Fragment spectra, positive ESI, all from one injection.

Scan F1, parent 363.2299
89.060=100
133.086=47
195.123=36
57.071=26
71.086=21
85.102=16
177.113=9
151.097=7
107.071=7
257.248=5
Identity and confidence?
Fragments with one fitting formula: 133.086 C6H13O3+, 107.071 C4H11O3+, 89.060 C4H9O2+, 85.102 C6H13+, 71.086 C5H11+. Commonly read as 133.086 (polyethylene glycol unit), 89.060 (polyethylene glycol unit), though other structures fit. Formula: undetermined. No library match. tR 7.0 min.

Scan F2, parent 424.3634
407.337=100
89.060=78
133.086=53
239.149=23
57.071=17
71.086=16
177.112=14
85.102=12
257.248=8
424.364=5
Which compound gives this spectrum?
The ion is C22H50NO6+. Class: Organooxygen compounds. tR 7.1 min.
Annotated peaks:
- 424.364 C22H50NO6+ (precursor)
- 85.102 C6H13+
- 71.086 C5H11+
- 57.071 C4H9+

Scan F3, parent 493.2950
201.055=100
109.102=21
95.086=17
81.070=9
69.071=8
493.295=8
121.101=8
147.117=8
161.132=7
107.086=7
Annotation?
Fragments with one fitting formula: 121.101 C9H13+, 109.102 C8H13+, 107.086 C8H11+, 95.086 C7H11+, 81.070 C6H9+, 69.071 C5H9+. Formula: undetermined. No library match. tR 7.1 min.

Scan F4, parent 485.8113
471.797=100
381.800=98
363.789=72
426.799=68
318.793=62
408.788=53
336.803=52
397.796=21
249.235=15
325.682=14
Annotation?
Reads as inorganic or metal-containing ion. tR 7.1 min.

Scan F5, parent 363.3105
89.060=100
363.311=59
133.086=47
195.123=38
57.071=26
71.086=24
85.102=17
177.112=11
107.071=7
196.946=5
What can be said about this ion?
[M+H]+ of C20H42O5; probably 3,6,9,12-Tetraoxatetracosan-1-ol, CCCCCCCCCCCCOCCOCCOCCOCCO or a near isomer. tR 7.2 min.
Structure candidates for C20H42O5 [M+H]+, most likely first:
- 3,6,9,12-Tetraoxatetracosan-1-ol, CCCCCCCCCCCCOCCOCCOCCOCCO (88%)
- something else (12%)
Annotated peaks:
- 363.311 C20H43O5+ (precursor)
- 195.123 C8H19O5+
- 107.071 C4H11O3+
- 85.102 C6H13+
- 71.086 C5H11+
- 57.071 C4H9+

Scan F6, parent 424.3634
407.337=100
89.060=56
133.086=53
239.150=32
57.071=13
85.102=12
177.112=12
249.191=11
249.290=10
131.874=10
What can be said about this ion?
The ion is C22H50NO6+. tR 7.2 min.
Annotated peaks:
- 239.150 C10H23O6+
- 85.102 C6H13+
- 57.071 C4H9+

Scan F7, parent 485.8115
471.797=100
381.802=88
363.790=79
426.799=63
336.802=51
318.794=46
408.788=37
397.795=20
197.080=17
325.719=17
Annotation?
Reads as inorganic or metal-containing ion. tR 7.3 min.

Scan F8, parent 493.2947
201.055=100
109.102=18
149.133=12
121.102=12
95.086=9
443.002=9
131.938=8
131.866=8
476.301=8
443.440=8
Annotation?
Fragments with one fitting formula: 121.102 C9H13+, 109.102 C8H13+, 95.086 C7H11+. Formula: undetermined. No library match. tR 7.3 min.

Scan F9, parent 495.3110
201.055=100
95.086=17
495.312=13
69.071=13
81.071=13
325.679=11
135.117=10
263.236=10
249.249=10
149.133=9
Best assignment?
Ion formula probably C31H43O5+. tR 7.4 min.
Annotated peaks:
- 495.312 C31H43O5+ (precursor)
- 201.055 C12H9O3+
- 149.133 C11H17+
- 135.117 C10H15+
- 95.086 C7H11+
- 81.071 C6H9+
- 69.071 C5H9+

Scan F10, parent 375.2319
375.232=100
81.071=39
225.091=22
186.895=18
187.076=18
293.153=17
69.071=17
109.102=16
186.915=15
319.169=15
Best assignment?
Ion formula probably C26H31O2+. tR 7.5 min.

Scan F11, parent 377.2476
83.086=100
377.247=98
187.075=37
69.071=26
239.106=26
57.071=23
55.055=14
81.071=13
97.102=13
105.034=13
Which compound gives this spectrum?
Ion formula probably C26H33O2+. tR 7.6 min.
Structure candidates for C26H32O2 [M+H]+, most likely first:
- CC(C)=CCCC(C)=CCCC(C)=CCC1=C(C)C(=O)c2ccccc2C1=O (38%)
- CC(C)=CCCC(C)=CCCC1(C)C=Cc2c(C)c(O)c3ccccc3c2O1 (8%)
- something else (54%)
Annotated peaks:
- 377.247 C26H33O2+ (precursor)
- 187.075 C12H11O2+
- 105.034 C7H5O+
- 97.102 C7H13+
- 83.086 C6H11+
- 81.071 C6H9+
- 69.071 C5H9+
- 57.071 C4H9+
- 55.055 C4H7+

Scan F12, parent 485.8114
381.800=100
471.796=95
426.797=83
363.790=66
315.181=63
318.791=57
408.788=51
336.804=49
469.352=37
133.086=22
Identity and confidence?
Reads as inorganic or metal-containing ion. tR 7.6 min.

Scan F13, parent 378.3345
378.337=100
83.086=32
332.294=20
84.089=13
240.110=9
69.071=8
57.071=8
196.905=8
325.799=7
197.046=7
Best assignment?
Neutral losses: C2H6O to 332.294. Fragments with one fitting formula: 83.086 C6H11+, 69.071 C5H9+. Formula: undetermined. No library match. tR 7.7 min.

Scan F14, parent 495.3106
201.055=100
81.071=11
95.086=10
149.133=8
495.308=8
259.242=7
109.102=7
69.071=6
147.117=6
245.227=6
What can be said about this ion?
Fragments with one fitting formula: 149.133 C11H17+, 109.102 C8H13+, 95.086 C7H11+, 81.071 C6H9+, 69.071 C5H9+. Formula: undetermined. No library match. tR 7.8 min.

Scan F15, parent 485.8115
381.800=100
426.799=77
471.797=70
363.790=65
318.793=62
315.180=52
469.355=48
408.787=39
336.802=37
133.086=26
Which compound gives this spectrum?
Reads as inorganic or metal-containing ion. tR 7.8 min.

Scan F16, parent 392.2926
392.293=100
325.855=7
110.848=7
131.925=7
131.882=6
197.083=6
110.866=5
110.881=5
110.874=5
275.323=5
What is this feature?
Ion formula probably C22H43KNO2+. Another ion of the same compound would help confirm this. tR 7.8 min.

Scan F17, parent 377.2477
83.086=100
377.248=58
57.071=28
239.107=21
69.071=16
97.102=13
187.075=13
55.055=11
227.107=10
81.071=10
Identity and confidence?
Ion formula probably C26H33O2+. tR 7.9 min.
Structure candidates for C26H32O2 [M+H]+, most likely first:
- CC(C)=CCCC(C)=CCCC(C)=CCC1=C(C)C(=O)c2ccccc2C1=O (38%)
- CC(C)=CCCC(C)=CCCC1(C)C=Cc2c(C)c(O)c3ccccc3c2O1 (8%)
- something else (54%)
Annotated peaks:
- 377.248 C26H33O2+ (precursor)
- 227.107 C15H15O2+
- 97.102 C7H13+
- 83.086 C6H11+
- 81.071 C6H9+
- 69.071 C5H9+
- 57.071 C4H9+
- 55.055 C4H7+

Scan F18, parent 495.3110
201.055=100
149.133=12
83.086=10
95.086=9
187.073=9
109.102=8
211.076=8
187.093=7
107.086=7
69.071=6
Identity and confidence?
Fragments with one fitting formula: 109.102 C8H13+, 107.086 C8H11+, 95.086 C7H11+, 83.086 C6H11+, 69.071 C5H9+. Formula: undetermined. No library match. tR 7.9 min.

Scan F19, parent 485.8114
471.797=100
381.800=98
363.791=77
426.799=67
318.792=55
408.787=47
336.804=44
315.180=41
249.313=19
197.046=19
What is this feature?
Reads as inorganic or metal-containing ion. tR 7.9 min.

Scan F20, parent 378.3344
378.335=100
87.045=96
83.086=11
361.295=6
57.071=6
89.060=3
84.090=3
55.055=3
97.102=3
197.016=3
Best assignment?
Fragments with one fitting formula: 87.045 C4H7O2+, 83.086 C6H11+. Formula: undetermined. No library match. tR 8.0 min.

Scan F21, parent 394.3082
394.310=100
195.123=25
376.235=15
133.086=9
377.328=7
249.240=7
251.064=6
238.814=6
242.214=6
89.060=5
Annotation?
Fragments with one fitting formula: 133.086 C6H13O3+, 89.060 C4H9O2+. Commonly read as 133.086 (polyethylene glycol unit), 89.060 (polyethylene glycol unit), though other structures fit. Formula: undetermined. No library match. tR 8.0 min.

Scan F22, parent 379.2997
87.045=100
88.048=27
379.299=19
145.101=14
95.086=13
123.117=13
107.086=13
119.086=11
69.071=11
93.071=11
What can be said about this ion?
Fragments with one fitting formula: 119.086 C9H11+, 107.086 C8H11+, 95.086 C7H11+, 93.071 C7H9+, 87.045 C4H7O2+. Formula: undetermined. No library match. tR 8.0 min.

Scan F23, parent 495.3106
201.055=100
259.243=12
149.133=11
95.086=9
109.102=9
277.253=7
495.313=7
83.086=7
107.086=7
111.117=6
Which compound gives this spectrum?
Fragments with one fitting formula: 111.117 C8H15+, 109.102 C8H13+, 107.086 C8H11+, 95.086 C7H11+, 83.086 C6H11+. Formula: undetermined. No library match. tR 8.2 min.

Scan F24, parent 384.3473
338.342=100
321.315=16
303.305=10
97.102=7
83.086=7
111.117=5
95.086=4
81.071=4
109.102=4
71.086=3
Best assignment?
The ion is C23H46NO3+. tR 8.2 min.

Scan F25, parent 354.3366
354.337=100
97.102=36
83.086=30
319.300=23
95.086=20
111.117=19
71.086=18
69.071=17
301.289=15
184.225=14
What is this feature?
Ion formula probably C22H44NO2+. This scan alone may not settle the call. tR 8.2 min.
Annotated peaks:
- 354.337 C22H44NO2+ (precursor)
- 111.117 C8H15+
- 97.102 C7H13+
- 95.086 C7H11+
- 83.086 C6H11+
- 71.086 C5H11+
- 69.071 C5H9+

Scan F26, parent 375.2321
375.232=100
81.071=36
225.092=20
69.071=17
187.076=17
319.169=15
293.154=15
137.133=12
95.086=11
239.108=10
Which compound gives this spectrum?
Ion formula probably C26H31O2+. tR 8.3 min.
Annotated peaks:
- 375.232 C26H31O2+ (precursor)
- 239.108 C16H15O2+
- 225.092 C15H13O2+
- 187.076 C12H11O2+
- 137.133 C10H17+
- 95.086 C7H11+
- 81.071 C6H9+
- 69.071 C5H9+

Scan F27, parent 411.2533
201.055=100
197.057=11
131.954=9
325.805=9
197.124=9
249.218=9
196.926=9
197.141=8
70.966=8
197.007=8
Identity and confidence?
Ion formula probably C26H35O4+. tR 8.3 min.
Annotated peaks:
- 201.055 C12H9O3+

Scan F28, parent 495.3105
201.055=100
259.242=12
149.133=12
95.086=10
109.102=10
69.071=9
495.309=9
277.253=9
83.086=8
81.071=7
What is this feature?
Fragments with one fitting formula: 109.102 C8H13+, 95.086 C7H11+, 83.086 C6H11+, 81.071 C6H9+. Formula: undetermined. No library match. tR 8.4 min.

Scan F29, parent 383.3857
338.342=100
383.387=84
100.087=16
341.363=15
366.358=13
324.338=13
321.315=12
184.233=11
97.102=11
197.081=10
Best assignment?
Fragments with one fitting formula: 100.087 C4H10N3+, 97.102 C7H13+. Formula: undetermined. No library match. tR 8.4 min.

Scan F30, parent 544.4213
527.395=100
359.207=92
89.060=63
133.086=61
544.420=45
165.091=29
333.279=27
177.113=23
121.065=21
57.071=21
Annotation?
C30H58NO7+; most likely C30H54O7 as [M+NH4]+. No structure assigned. tR 8.5 min.
Annotated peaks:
- 544.420 C30H58NO7+ (precursor)
- 165.091 C10H13O2+
- 121.065 C8H9O+
- 57.071 C4H9+

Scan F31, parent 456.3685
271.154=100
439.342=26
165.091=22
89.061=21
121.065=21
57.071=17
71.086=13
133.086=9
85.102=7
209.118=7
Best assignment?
C26H50NO5+; most likely C26H46O5 as [M+NH4]+. No structure assigned. tR 8.5 min.

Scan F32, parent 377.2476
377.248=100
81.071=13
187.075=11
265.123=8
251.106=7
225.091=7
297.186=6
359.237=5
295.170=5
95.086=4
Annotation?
Ion formula probably C26H33O2+. tR 8.5 min.
Structure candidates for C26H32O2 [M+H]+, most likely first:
- CC(C)=CCCC(C)=CCCC(C)=CCC1=C(C)C(=O)c2ccccc2C1=O (38%)
- CC(C)=CCCC(C)=CCCC1(C)C=Cc2c(C)c(O)c3ccccc3c2O1 (8%)
- something else (54%)
Annotated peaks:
- 377.248 C26H33O2+ (precursor)
- 297.186 C20H25O2+ (loss of C6H8)
- 295.170 C20H23O2+ (loss of C6H10)
- 265.123 C18H17O2+
- 225.091 C15H13O2+
- 187.075 C12H11O2+
- 95.086 C7H11+
- 81.071 C6H9+

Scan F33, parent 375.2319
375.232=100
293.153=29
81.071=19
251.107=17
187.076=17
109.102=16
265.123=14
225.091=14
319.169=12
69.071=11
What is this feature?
Ion formula probably C26H31O2+. tR 8.5 min.
Annotated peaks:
- 375.232 C26H31O2+ (precursor)
- 265.123 C18H17O2+
- 251.107 C17H15O2+
- 225.091 C15H13O2+
- 187.076 C12H11O2+
- 109.102 C8H13+
- 81.071 C6H9+
- 69.071 C5H9+

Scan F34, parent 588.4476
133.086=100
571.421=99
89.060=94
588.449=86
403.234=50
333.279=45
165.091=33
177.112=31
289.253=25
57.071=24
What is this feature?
[M+NH4]+ of C32H58O8; a weak lead is CCCCCCCCCCCCc1ccc(OCCOCCOCCOCCOCCOCCOCCO)cc1 or something close to it. tR 8.6 min.
Structure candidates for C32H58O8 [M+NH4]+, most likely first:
- CCCCCCCCCCCCc1ccc(OCCOCCOCCOCCOCCOCCOCCO)cc1 (9%)
- CCCCCCCCCCC(C)c1ccc(OCCOCCOCCOCCOCCOCCOCCO)cc1 (in silico) (3%)
- something else (88%)
Annotated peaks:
- 588.449 C32H62NO8+ (precursor)
- 571.421 C32H59O8+ (loss of NH3)
- 403.234 C20H35O8+
- 165.091 C10H13O2+
- 57.071 C4H9+

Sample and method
Species: Halapricum desulfurican
MS platform: Q Exactive
Material: archaeal cells, intact polar lipids
Strain: HSR12-1
Title: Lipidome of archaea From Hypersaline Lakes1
Keywords: hypersaline lakes, lipids, archaea, sulfur-respiring haloarchaea
